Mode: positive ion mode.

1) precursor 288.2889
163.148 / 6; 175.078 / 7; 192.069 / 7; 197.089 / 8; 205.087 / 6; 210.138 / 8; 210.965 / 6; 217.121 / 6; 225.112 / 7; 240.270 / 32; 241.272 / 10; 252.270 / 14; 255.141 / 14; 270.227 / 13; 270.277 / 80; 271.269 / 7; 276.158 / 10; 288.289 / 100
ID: Neutral losses: H2O to 270.277. Best ion formula, uncertain: C17H38NO2+. Confidence 0.87. RT 6.7 min.

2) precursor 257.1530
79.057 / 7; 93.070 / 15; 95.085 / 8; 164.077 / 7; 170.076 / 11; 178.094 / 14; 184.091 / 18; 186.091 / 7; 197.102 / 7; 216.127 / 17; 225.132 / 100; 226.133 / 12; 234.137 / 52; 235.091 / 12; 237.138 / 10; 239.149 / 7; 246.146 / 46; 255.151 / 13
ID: Fragments with one fitting formula: 93.070 C7H9+. No confident formula. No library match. RT 6.7 min.

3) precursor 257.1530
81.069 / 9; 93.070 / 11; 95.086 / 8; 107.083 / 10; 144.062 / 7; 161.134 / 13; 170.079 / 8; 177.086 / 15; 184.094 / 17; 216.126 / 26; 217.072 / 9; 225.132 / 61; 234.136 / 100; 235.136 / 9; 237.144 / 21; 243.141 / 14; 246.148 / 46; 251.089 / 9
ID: Fragments with one fitting formula: 95.086 C7H11+, 93.070 C7H9+. No confident formula. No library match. RT 6.8 min.

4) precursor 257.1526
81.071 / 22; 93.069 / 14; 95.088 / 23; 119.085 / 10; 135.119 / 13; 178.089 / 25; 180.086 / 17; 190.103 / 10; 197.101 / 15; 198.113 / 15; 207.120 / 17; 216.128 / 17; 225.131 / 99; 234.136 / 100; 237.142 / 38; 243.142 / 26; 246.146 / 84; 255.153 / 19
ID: Fragments with one fitting formula: 119.085 C9H11+, 81.071 C6H9+. No confident formula. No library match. RT 6.8 min.

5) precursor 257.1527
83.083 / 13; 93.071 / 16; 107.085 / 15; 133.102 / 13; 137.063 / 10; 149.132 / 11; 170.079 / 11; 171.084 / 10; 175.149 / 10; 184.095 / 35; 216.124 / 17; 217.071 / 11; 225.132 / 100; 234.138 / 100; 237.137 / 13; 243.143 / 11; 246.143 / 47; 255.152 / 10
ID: Fragments with one fitting formula: 149.132 C11H17+, 107.085 C8H11+, 93.071 C7H9+. No confident formula. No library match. RT 6.8 min.

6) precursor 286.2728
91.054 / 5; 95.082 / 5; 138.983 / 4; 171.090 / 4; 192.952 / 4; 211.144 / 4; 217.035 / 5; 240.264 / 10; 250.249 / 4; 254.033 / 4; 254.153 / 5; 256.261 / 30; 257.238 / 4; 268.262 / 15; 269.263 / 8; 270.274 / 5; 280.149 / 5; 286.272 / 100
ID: Neutral losses: H2O to 268.262, CH2O to 256.261. Assigned ions: 268.262 C17H34NO+, 256.261 C16H34NO+, 91.054 C7H7+. Ion formula C17H36NO2+; adduct and structure open. RT 6.9 min.

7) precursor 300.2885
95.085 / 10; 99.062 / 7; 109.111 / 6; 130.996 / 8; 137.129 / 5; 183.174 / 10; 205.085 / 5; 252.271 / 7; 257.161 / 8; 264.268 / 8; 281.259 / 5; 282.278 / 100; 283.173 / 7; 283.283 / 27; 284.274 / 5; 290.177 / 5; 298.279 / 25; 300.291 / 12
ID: Neutral losses: H2O to 282.278. C18H38NO2+; most likely C18H37NO2 as [M+H]+. No structure assigned. Confidence 0.79. RT 6.9 min.

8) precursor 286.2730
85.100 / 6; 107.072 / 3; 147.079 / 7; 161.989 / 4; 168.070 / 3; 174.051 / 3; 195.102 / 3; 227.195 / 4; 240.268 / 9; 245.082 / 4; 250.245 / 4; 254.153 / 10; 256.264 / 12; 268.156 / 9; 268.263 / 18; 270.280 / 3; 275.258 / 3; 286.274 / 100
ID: Neutral losses: H2O to 268.263, CH2O to 256.264, CH2O2 to 240.268. Best ion formula, uncertain: C17H36NO2+. RT 6.9 min.

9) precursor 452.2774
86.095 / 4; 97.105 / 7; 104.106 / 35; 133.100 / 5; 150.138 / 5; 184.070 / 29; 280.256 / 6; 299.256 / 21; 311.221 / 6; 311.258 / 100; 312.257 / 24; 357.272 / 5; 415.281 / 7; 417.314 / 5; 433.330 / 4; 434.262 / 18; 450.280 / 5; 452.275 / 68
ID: Neutral losses: C2H8NO4P to 311.258. Fragment formulas: 434.262 C21H41NO6P+, 311.258 C19H35O3+, 311.221 C18H31O4+, 299.256 C18H35O3+, 133.100 C10H13+, 104.106 C5H14NO+. Best ion formula, uncertain: C21H43NO7P+. Confidence 0.80. RT 6.9 min.

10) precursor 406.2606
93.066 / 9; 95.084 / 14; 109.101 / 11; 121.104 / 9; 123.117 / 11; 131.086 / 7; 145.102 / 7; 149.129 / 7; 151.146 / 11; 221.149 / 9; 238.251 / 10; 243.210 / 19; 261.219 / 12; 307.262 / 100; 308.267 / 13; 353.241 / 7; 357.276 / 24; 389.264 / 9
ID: Best ion formula, uncertain: C20H40NO5S+. A better scan would help confirm this. Confidence 0.81. RT 6.9 min.

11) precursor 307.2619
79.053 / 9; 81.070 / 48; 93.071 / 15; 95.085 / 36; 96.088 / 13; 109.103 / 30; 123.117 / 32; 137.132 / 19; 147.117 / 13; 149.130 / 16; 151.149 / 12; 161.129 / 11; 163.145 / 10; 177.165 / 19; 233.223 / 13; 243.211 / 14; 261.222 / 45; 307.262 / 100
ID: Neutral losses: C2H6O to 261.222. Probably FA 18:3 ethyl ester, C20H34O2, as [M+H]+. Confidence 0.77. RT 6.9 min.

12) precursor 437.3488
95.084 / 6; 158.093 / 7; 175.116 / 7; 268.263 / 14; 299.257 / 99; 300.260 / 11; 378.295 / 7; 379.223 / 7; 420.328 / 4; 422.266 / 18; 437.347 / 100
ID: Probably FA 18:2 amide of arginine, C24H44N4O3, as [M+H]+. Confidence 0.85. RT 7.0 min.

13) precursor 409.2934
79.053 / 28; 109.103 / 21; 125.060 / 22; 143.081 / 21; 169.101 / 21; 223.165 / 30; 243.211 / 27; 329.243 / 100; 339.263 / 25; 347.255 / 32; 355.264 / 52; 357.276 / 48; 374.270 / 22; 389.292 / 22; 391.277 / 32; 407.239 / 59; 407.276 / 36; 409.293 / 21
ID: Neutral losses: 3 H2O to 355.264. Best ion formula, uncertain: C24H41O5+. Much of the strong signal is not assigned to this ion. RT 7.0 min.

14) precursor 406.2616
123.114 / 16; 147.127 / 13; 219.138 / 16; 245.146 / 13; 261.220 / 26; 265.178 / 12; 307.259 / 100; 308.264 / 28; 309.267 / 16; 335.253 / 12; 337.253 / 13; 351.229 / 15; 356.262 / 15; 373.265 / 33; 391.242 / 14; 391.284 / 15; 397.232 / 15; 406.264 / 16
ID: Best ion formula, uncertain: C20H40NO5S+. A better scan would help confirm this. RT 7.0 min.

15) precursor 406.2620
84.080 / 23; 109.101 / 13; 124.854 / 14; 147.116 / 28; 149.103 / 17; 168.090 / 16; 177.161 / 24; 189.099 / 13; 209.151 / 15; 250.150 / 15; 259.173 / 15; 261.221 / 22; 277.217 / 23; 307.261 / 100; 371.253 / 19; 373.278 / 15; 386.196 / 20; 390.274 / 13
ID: Best ion formula, uncertain: C20H40NO5S+. A better scan would help confirm this. Confidence 0.79. RT 7.1 min.

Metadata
Organism: Mus musculus
MS platform: maXis
Preparation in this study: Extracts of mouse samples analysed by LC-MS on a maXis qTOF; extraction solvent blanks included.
Model: MUP-uPA
Genotype: wild type
Project: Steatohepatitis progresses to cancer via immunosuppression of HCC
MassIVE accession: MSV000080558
